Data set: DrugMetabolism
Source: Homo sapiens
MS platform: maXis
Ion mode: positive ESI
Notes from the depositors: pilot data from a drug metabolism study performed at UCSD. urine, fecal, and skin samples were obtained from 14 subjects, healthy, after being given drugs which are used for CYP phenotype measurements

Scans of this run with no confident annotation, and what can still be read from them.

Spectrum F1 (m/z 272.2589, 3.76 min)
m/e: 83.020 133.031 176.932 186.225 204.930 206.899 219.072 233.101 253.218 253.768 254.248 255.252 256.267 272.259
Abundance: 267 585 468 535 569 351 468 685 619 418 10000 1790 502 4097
ion: - - - - - - - - - - [C16H32NO+ (H2O lost)] - - [precursor]
What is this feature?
Composition C16H34NO2+; not identified further. A better scan would help confirm this. Estimated probability 0.96.

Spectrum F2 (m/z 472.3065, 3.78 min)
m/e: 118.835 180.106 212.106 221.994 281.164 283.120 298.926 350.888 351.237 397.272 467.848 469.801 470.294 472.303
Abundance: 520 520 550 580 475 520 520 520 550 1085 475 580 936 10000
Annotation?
Ion formula probably C26H43NNaO5+. Another ion of the same compound would help confirm this.

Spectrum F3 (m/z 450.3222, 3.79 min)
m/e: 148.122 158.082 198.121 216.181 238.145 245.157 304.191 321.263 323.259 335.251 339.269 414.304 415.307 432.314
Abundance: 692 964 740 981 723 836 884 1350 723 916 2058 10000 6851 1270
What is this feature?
Composition C26H44NO5+; not identified further.

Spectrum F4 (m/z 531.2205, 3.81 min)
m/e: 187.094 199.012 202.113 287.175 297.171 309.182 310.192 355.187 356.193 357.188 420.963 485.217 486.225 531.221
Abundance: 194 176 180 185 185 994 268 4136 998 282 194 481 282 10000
ion: - - - - [C16H25O5+] - - [C20H28NaO4+] - - - [C25H34NaO8+ (CH2O2 lost)] - [precursor]
Best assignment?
C26H36NaO10+; most likely C26H36O10 as [M+Na]+. No structure assigned. Estimated probability 0.83.

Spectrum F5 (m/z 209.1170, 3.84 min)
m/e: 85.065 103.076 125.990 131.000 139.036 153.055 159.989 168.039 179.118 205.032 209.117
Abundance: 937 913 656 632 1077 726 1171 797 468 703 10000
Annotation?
C12H17O3+; most likely C12H16O3 as [M+H]+. No structure assigned.

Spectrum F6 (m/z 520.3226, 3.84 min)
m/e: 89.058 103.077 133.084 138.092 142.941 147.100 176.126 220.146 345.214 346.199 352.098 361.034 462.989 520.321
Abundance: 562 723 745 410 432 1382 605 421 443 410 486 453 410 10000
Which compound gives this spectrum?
Low-mass fragments fit 138.092 C8H12NO+, 89.058 C4H9O2+.

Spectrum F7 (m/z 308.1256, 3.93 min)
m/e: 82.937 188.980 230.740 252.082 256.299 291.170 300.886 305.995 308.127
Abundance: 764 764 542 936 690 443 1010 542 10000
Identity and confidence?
Ion formula probably C17H19NNaO3+. Another ion of the same compound would help confirm this.

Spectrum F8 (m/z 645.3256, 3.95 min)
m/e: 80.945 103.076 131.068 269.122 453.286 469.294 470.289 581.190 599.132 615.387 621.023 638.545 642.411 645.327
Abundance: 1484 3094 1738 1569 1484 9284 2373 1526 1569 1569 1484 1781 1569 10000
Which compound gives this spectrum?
Ion formula probably C33H50NaO11+. A better scan would help confirm this.

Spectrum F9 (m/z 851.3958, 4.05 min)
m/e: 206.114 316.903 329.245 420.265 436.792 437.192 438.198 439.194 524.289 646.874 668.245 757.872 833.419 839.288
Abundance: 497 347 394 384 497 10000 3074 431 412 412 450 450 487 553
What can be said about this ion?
Ion formula probably C48H60NaO12+. A better scan would help confirm this. Estimated probability 0.77.

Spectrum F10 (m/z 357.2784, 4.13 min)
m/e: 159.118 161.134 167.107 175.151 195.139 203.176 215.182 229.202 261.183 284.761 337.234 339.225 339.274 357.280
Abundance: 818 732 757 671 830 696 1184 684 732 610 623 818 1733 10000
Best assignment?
Composition C24H37O2+; not identified further. A better scan would help confirm this.

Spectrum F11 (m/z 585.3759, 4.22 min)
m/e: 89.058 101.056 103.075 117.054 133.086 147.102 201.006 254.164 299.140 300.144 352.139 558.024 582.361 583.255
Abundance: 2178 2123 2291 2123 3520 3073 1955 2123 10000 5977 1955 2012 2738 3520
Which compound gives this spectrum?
Low-mass fragments fit 117.054 C5H9O3+, 89.058 C4H9O2+.

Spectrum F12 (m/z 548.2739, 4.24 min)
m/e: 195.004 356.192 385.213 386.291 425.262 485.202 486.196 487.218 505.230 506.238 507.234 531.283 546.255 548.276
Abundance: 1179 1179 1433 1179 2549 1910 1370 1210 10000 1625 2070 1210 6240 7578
ion: - [C16H32NNaO4P+] - - - - - [C25H37NaO6P+ (C2H7NO lost)] [C25H39NaO7P+ (C2H5N lost)] - - - - [precursor]
Identity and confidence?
A weak lead: LPE 22:6, C27H44NO7P, [M+Na]+. A better scan would help confirm this. Estimated probability 0.58.

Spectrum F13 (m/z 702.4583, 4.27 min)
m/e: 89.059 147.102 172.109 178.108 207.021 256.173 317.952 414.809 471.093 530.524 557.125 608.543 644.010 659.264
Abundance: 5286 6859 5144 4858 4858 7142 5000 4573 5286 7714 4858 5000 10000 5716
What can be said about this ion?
Low-mass fragments fit 89.059 C4H9O2+.

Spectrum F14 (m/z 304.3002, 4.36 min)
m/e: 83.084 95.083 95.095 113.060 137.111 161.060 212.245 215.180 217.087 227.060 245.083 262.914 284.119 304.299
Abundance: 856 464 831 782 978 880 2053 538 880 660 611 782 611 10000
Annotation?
Composition C21H38N+; not identified further. A better scan would help confirm this.

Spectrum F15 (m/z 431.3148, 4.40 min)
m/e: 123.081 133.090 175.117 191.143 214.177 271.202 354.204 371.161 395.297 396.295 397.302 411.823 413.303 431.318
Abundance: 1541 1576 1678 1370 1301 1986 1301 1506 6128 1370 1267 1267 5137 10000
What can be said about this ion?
Ion formula probably C27H43O4+.
